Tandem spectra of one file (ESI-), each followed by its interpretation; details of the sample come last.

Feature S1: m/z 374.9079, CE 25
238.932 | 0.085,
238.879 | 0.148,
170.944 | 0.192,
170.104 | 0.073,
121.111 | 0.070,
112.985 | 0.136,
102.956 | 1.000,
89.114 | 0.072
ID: Likely salt cluster ion: C5H5O10ClNa5-. Retention time: 403 s.

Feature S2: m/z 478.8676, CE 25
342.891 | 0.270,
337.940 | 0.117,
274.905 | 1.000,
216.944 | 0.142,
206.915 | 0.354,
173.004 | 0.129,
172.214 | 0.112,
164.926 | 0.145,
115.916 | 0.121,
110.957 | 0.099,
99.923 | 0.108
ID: Likely inorganic or metal-containing ion. Retention time: 401 s.

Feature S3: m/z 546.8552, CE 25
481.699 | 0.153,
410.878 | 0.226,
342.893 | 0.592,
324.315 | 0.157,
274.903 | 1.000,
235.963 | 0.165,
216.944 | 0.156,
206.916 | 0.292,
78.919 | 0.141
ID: Likely inorganic or metal-containing ion. Retention time: 401 s.

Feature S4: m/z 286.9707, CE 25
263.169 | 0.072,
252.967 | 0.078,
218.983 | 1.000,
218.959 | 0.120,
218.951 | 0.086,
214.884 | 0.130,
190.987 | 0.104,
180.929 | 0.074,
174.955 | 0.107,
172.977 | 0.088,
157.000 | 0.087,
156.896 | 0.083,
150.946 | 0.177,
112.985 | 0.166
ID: Likely inorganic or metal-containing ion. Retention time: 400 s.

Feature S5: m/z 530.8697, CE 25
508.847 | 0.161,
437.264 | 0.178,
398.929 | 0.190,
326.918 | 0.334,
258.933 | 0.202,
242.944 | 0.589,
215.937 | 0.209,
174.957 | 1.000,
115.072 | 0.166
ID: Likely inorganic or metal-containing ion. Retention time: 407 s.

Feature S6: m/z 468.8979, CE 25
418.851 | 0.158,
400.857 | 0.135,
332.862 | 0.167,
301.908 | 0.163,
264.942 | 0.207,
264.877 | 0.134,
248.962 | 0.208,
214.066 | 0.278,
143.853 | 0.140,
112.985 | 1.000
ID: Likely inorganic or metal-containing ion. Retention time: 401 s.

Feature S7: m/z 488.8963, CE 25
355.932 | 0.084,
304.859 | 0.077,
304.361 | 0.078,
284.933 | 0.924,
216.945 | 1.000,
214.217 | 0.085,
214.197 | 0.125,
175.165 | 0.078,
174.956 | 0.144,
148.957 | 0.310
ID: Likely inorganic or metal-containing ion. Retention time: 405 s.

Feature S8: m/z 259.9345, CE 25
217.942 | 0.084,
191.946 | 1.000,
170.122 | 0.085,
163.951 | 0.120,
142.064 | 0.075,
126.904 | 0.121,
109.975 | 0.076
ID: Likely inorganic or metal-containing ion. Retention time: 404 s.

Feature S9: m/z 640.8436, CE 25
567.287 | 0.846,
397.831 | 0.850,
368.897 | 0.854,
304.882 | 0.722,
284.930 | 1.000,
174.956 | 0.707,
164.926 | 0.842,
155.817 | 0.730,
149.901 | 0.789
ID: Likely inorganic or metal-containing ion. Retention time: 401 s.

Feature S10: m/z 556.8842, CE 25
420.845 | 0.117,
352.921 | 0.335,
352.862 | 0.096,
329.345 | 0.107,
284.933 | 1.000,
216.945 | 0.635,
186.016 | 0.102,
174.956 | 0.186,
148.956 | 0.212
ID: Likely inorganic or metal-containing ion. Retention time: 406 s.

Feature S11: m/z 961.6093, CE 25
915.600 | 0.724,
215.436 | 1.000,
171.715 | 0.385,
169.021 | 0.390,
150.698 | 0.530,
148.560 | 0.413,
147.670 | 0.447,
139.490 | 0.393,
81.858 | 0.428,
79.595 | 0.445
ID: Ion formula C57H85O12-; adduct and structure open. Another ion of the same compound would help confirm this. Much of the strong signal is not assigned to this ion. Retention time: 402 s.

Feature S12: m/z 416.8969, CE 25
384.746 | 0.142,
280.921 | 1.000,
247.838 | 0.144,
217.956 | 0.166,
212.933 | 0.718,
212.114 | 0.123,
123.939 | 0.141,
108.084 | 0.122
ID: Likely inorganic or metal-containing ion. A better scan would help confirm this. Retention time: 400 s.

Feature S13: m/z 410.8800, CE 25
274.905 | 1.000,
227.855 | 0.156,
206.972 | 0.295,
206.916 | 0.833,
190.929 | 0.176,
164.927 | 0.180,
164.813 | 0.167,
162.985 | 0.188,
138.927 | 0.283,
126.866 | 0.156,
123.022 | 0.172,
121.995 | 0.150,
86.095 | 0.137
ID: Likely inorganic or metal-containing ion. Retention time: 400 s.

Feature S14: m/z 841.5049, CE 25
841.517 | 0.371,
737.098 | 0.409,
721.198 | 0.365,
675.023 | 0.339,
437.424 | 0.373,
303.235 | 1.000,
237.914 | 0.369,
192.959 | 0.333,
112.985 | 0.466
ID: Best ion formula, uncertain: C48H74O10P-. A better scan would help confirm this. Much of the strong signal is not assigned to this ion. Retention time: 401 s.

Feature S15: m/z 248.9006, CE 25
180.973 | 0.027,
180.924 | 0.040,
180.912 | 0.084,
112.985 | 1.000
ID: Likely inorganic or metal-containing ion. The spectrum may be mixed. Retention time: 403 s.

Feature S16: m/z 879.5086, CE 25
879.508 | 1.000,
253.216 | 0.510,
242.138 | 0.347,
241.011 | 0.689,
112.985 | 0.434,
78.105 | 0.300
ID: Best ion formula, uncertain: C47H76O13P-. A better scan would help confirm this. Retention time: 404 s.

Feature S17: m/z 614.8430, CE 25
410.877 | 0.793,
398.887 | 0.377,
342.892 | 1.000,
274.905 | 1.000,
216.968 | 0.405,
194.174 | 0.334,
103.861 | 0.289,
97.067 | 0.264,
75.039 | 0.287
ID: Likely inorganic or metal-containing ion. Retention time: 400 s.

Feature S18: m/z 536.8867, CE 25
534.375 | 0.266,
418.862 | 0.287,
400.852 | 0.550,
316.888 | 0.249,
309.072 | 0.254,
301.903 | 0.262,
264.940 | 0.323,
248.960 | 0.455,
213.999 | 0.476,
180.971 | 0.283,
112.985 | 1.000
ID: Likely inorganic or metal-containing ion. Retention time: 401 s.

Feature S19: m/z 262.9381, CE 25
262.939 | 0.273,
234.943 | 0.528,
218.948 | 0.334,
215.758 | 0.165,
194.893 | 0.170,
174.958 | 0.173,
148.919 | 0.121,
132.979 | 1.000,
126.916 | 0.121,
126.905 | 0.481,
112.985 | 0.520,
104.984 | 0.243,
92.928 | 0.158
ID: Likely inorganic or metal-containing ion. Retention time: 406 s.

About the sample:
Species: Homo sapiens
Instrument: ABI Sciex 6600 TripleTOF
Study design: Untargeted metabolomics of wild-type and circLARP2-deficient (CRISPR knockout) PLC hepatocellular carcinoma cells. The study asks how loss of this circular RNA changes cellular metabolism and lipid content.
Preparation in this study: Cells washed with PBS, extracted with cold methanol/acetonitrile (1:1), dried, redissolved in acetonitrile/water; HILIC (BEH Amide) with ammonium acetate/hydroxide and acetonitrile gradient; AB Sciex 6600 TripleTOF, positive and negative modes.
Sample metadata: material: Cultured cells; strain: PLC/PRF/5 (PLC) hepatocellular carcinoma cell line; genotype: circLARP2 knockout; chromatography: HILIC; ACQUITY UPLC BEH Amide (100 x 2.1mm,1.7um)
Title: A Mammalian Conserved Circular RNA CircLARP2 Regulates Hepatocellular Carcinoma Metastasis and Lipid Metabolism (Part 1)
